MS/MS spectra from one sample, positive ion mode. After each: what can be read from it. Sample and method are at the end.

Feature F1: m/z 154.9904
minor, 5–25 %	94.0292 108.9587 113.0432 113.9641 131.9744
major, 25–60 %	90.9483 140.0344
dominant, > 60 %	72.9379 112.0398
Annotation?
Probably not a sample metabolite as such: iron adduct ion, FeC4H7N2O+. A better scan would help confirm this. Confidence 0.95. tR 7.7 min.

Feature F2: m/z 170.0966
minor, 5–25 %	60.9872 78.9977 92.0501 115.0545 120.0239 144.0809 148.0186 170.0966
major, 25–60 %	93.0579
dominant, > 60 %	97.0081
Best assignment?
Composition C12H12N+; not identified further. tR 7.7 min.

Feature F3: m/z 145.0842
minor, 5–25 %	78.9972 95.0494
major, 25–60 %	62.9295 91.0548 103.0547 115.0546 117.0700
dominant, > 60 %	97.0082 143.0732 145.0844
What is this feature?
Unassigned. tR 7.7 min.

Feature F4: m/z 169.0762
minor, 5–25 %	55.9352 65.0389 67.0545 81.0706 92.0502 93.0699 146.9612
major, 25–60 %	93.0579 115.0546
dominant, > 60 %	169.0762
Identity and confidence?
Likely formula C11H8N2 ([M+H]+, ion C11H9N2+). tR 7.7 min.

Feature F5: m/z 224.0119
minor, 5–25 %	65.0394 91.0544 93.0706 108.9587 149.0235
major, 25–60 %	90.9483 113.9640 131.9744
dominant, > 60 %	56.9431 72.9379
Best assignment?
Reads as inorganic or metal-containing ion. Confidence 0.80. tR 7.7 min.

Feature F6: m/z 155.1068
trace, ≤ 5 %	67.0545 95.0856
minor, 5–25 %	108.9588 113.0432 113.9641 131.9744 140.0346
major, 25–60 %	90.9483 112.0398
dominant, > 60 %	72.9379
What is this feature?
Likely formula C9H14O2 ([M+H]+, ion C9H15O2+). Some main peaks are unassigned, so the spectrum may be mixed. tR 7.7 min.

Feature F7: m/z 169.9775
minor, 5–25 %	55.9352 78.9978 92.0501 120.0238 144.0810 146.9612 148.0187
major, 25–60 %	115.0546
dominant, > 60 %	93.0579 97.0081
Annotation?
Unassigned. tR 7.7 min.

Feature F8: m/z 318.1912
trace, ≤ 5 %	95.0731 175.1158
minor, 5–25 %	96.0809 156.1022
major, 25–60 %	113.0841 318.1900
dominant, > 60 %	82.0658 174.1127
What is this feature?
[M+H]+ of C15H27NO6; a weak lead is CC(C)C(O)(C(=O)OCC1CC[N+]2([O-])CCC(O)C12)C(C)O or something close to it. Likely class: Pyrrolizidines. Confidence 0.52. tR 7.7 min.
Structure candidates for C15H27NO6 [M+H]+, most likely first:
CC(C)C(O)(C(=O)OCC1CC[N+]2([O-])CCC(O)C12)C(C)O 0.36
CC(C)C(O)(C(=O)OC1CC[N+]2([O-])CCC(CO)C12)C(C)O 0.15
other 0.49
Peak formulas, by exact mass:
318.1900 C15H28NO6+ (precursor)
174.1127 C8H16NO3+
156.1022 C8H14NO2+
96.0809 C6H10N+
82.0658 C5H8N+

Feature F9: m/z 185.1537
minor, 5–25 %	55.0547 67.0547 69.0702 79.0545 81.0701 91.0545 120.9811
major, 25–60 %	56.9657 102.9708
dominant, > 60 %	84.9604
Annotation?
Likely formula C11H20O2 ([M+H]+, ion C11H21O2+). Some main peaks are unassigned, so the spectrum may be mixed. tR 7.7 min.

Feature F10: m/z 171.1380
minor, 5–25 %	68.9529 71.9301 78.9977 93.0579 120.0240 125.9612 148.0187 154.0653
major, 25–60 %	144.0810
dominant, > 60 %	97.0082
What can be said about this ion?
Likely formula C10H18O2 ([M+H]+, ion C10H19O2+). Some main peaks are unassigned, so the spectrum may be mixed. tR 7.7 min.

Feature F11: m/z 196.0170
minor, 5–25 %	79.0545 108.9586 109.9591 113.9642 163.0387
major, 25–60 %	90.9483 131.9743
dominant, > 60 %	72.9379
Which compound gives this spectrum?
Reads as inorganic or metal-containing ion. Confidence 0.80. tR 7.8 min.

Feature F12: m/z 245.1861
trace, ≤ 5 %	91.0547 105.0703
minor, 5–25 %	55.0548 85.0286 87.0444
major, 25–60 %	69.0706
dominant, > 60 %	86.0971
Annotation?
Likely formula C12H24N2O3 ([M+H]+, ion C12H25N2O3+). Confidence 0.81. tR 7.8 min.
Structure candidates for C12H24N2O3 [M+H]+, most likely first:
Leucylleucine, CC(C)CC(N)C(=O)NC(CC(C)C)C(=O)O 0.22
H-Ile-Leu-OH, CCC(C)C(N)C(=O)NC(CC(C)C)C(=O)O 0.09
H-Leu-Ile-OH, CCC(C)C(NC(=O)C(N)CC(C)C)C(=O)O 0.06
Isoleucylisoleucine, CCC(C)C(N)C(=O)NC(C(=O)O)C(C)CC 0.06
other 0.57
Peak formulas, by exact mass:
105.0703 C8H9+
91.0547 C7H7+
87.0444 C4H7O2+
86.0971 C5H12N+
85.0286 C4H5O2+
69.0706 C5H9+
55.0548 C4H7+

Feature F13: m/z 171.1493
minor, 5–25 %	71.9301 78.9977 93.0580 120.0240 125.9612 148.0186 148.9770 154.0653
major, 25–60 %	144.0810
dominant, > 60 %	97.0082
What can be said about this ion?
Best ion formula, uncertain: C9H19N2O+. The call may need more than this one scan. Some main peaks are unassigned, so the spectrum may be mixed. tR 7.8 min.

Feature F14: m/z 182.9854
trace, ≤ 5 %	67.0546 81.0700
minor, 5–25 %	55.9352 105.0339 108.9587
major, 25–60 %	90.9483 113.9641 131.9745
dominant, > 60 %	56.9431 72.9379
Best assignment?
Reads as inorganic or metal-containing ion. Confidence 0.80. tR 7.8 min.

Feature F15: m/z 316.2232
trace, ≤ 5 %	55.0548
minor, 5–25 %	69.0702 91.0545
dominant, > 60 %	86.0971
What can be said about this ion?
Best ion formula, uncertain: C15H30N3O4+. The call may need more than this one scan. Confidence 0.80. tR 7.8 min.
Structure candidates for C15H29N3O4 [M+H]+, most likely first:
CC(C)C(N)C(=O)NC(C(=O)NC(C(=O)O)C(C)C)C(C)C 0.54
other 0.46
Peak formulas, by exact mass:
91.0545 C7H7+
86.0971 C5H12N+
69.0702 C5H9+
55.0548 C4H7+

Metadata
MS platform: Thermo-Fisher Q-Orbitrap MS/MS
Preparation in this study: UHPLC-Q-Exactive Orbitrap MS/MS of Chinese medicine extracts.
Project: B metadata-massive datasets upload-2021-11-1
